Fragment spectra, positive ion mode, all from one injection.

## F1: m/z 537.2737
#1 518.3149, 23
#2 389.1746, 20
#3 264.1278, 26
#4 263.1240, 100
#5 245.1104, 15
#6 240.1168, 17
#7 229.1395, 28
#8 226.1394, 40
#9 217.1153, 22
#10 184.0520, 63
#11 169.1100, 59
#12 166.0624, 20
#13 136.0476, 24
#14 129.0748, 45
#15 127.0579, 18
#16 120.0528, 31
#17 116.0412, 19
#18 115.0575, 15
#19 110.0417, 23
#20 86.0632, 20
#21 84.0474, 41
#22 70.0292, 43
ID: Low-mass fragments fit 70.0292 C3H4NO+. No confident formula. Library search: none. tR 252 s.

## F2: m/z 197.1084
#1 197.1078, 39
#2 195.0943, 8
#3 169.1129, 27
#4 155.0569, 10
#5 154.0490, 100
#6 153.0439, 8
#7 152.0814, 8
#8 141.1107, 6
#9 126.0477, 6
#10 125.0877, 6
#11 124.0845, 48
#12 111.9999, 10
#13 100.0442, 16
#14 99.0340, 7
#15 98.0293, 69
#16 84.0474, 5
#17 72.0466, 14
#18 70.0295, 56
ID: Precursor loses CO to 169.1129. No confident formula. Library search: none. tR 318 s.

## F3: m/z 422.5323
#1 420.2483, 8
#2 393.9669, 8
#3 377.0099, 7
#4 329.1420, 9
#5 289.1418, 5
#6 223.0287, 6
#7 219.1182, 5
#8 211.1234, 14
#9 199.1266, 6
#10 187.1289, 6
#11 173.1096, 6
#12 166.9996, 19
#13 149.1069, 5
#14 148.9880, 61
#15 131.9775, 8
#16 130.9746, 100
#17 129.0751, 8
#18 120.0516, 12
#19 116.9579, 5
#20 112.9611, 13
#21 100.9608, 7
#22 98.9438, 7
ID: Reads as inorganic or metal-containing ion. (p = 0.80). tR 263 s.

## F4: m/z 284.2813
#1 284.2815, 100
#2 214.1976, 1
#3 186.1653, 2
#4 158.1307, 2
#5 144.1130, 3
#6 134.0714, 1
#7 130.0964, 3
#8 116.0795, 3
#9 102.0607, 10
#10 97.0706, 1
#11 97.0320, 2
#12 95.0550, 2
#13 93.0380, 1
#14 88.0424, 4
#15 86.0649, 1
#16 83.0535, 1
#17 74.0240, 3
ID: Low-mass fragments fit 74.0240 C2H4NO2+. No confident formula. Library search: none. tR 378 s.

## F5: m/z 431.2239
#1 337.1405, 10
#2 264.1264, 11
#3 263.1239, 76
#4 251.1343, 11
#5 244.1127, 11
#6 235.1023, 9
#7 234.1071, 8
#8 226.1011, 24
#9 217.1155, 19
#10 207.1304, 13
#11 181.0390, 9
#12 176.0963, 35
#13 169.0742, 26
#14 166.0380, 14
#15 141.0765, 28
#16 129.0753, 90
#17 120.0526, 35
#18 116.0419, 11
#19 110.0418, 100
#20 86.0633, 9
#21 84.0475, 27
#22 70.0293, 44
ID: Low-mass fragments fit 141.0765 C5H9N4O+, 70.0293 C3H4NO+. No confident formula. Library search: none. tR 162 s.

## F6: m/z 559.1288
#1 559.1302, 100 = precursor
#2 360.1831, 7
#3 358.0596, 13
#4 357.0589, 19 = C22H13O3S+
#5 355.0615, 10
#6 311.2785, 9
#7 301.0460, 8
#8 300.0532, 17
#9 299.0482, 14
#10 286.9915, 14
#11 284.9954, 13
#12 283.0370, 10
#13 281.0379, 8
#14 263.1242, 11
#15 227.0239, 10
#16 226.0255, 10
#17 225.0436, 17
#18 224.0417, 6
#19 223.0461, 13 = C6H9ClN6Na+
ID: Ion formula probably C26H25ClN6NaO3S+. This scan alone may not settle the call. (p = 0.69). tR 372 s.
Ranked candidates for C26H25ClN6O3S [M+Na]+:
N#CCCN(C1CCCC1)S(=O)(=O)c1ccc(Nc2ncc3c(n2)-c2ccc(Cl)cc2NC(=O)C3)cc1 0.08
[C-]#[N+]CCN(C1CCCC1)S(=O)(=O)c1ccc(Nc2ncc3c(n2)-c2ccc(Cl)cc2NC(=O)C3)cc1 0.03
something else 0.89

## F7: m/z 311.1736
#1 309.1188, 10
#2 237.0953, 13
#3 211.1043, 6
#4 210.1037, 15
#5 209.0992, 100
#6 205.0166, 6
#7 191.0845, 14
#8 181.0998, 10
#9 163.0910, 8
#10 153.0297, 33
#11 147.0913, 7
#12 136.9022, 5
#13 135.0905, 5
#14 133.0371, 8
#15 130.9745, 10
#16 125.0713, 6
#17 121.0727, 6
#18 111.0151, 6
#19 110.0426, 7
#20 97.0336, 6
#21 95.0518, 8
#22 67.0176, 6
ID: Low-mass fragments fit 153.0297 C6H5N2O3+, 147.0913 C9H11N2+, 125.0713 C6H9N2O+, 67.0176 C4H3O+. No confident formula. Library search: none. tR 260 s.

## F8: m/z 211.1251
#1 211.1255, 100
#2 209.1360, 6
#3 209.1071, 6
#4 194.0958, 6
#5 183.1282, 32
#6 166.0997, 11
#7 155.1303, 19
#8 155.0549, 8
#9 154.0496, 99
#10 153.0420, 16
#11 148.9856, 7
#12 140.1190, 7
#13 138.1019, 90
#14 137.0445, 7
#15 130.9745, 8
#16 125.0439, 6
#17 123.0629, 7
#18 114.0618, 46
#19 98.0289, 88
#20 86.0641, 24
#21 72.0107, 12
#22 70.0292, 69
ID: No confident formula. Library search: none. tR 282 s.

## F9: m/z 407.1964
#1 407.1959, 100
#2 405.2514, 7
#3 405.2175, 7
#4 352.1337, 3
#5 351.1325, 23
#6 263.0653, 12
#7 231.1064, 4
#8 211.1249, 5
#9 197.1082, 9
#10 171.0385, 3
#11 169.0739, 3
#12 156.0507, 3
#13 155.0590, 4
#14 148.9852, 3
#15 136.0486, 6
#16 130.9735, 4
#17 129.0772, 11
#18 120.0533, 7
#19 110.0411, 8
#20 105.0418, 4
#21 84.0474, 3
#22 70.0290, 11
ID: Precursor loses C4H8 to 351.1325. Low-mass fragments fit 70.0290 C3H4NO+. No confident formula. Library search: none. tR 247 s.

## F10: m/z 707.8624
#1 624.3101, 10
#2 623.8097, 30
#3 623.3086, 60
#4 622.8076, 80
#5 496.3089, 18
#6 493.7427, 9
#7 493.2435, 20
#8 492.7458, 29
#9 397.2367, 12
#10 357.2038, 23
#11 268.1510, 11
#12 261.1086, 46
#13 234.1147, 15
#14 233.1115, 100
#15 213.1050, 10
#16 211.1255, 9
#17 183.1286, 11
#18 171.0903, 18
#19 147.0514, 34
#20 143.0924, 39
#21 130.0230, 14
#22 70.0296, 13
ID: Low-mass fragments fit 143.0924 C5H11N4O+. No confident formula. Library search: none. tR 167 s.

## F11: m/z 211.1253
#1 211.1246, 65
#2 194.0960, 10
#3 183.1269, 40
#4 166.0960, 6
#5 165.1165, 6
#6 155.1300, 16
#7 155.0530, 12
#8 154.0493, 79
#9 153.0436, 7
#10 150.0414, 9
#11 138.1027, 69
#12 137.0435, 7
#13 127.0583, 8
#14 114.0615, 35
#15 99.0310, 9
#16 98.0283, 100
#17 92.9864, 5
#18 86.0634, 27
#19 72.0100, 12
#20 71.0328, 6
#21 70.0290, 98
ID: No confident formula. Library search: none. tR 314 s.

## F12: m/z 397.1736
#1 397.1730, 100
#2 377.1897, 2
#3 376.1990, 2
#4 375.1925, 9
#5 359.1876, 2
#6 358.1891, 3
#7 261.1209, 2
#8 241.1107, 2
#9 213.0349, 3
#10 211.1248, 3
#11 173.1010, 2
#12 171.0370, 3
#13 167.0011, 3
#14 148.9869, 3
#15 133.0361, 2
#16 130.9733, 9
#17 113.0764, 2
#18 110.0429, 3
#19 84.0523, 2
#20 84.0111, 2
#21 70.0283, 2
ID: Ion formula probably C20H26N2NaO5+. This scan alone may not settle the call. tR 276 s.

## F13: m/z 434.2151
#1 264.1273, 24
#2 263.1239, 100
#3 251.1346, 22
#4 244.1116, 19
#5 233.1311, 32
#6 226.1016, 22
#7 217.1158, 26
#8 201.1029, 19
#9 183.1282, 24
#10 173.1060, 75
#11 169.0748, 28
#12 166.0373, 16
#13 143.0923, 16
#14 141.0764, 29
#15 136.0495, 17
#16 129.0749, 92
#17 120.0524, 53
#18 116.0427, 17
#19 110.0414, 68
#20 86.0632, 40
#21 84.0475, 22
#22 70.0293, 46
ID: Low-mass fragments fit 143.0923 C5H11N4O+, 70.0293 C3H4NO+. No confident formula. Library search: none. tR 167 s.

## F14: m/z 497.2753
#1 497.2754, 100 = precursor
#2 443.2224, 3
#3 442.2150, 12
#4 441.2108, 40 = C22H26N8NaO+ loss of C4H8
#5 385.1478, 2
#6 365.1710, 1
#7 311.2824, 2
#8 252.0368, 1
#9 230.0522, 3
#10 145.0743, 4 = C7H10N2Na+
#11 137.0314, 1
ID: Ion formula probably C26H34N8NaO+. This scan alone may not settle the call. (p = 0.78). tR 339 s.

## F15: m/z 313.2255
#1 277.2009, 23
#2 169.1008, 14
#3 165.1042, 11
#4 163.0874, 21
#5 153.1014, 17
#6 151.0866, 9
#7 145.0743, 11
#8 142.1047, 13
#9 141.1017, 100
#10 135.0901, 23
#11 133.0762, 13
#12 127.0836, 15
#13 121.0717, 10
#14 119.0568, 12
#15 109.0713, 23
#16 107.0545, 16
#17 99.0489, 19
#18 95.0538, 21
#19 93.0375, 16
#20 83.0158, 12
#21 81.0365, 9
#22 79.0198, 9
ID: Low-mass fragments fit 169.1008 C13H13+, 151.0866 C8H11N2O+, 133.0762 C8H9N2+. No confident formula. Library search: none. tR 245 s.

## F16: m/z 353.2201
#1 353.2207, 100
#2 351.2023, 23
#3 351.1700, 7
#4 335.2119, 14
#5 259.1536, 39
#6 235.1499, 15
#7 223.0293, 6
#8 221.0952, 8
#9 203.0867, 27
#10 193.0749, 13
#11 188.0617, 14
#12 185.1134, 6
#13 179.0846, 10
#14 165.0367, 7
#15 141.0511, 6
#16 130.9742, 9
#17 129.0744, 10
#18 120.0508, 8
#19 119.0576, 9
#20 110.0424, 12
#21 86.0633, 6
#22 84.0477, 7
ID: No confident formula. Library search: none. tR 244 s.

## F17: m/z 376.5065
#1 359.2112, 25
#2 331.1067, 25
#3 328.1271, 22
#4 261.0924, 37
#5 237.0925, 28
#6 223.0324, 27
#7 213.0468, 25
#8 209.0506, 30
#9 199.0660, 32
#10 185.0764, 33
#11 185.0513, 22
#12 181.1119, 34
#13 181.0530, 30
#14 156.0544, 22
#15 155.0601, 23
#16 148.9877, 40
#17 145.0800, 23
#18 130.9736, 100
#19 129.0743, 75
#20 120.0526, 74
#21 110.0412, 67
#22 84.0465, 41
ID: Reads as inorganic or metal-containing ion. This scan alone may not settle the call. (p = 0.73). tR 245 s.

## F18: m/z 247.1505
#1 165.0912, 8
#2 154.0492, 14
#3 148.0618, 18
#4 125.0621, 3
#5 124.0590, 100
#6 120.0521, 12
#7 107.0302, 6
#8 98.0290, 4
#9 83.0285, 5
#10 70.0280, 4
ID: No confident formula. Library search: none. tR 402 s.

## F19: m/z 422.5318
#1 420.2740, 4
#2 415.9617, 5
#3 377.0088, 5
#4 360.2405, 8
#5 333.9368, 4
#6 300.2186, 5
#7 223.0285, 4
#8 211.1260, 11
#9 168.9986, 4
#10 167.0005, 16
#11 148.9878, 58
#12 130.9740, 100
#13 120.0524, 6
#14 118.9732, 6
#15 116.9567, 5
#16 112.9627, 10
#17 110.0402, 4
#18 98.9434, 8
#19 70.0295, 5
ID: Reads as inorganic or metal-containing ion. (p = 0.80). tR 297 s.

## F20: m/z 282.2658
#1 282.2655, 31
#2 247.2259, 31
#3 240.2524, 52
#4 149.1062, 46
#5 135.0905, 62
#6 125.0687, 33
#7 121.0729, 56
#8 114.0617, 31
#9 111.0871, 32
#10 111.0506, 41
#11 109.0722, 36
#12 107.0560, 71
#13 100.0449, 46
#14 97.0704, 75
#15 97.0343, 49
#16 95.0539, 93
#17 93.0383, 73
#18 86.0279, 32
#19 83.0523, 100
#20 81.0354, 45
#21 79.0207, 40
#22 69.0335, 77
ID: Low-mass fragments fit 69.0335 C4H5O+. No confident formula. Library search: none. tR 357 s.

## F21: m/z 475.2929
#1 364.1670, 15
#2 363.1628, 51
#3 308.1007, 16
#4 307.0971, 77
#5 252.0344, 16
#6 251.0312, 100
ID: Ion formula probably C26H35N8O+. This ion alone may not settle the call. Much of the strong signal is not assigned to this ion. tR 339 s.

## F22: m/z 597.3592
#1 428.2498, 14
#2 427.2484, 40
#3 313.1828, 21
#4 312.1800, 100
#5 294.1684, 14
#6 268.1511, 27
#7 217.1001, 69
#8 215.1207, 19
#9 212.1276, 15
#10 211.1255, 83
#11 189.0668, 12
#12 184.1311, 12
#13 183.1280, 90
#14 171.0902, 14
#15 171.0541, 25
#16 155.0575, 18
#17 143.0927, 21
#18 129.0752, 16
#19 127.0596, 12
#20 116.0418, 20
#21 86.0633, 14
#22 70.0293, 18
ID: Low-mass fragments fit 143.0927 C5H11N4O+, 70.0293 C3H4NO+. No confident formula. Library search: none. tR 162 s.

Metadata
Source: Staphylococcus sp.
MS platform: impact HD
Medium: TSB
Extract: SPE HLB, 100% MeOH elution
Material: culture extract of skin isolate
Setting: human skin isolate
Dataset: Human Skin Microbiome Isolates
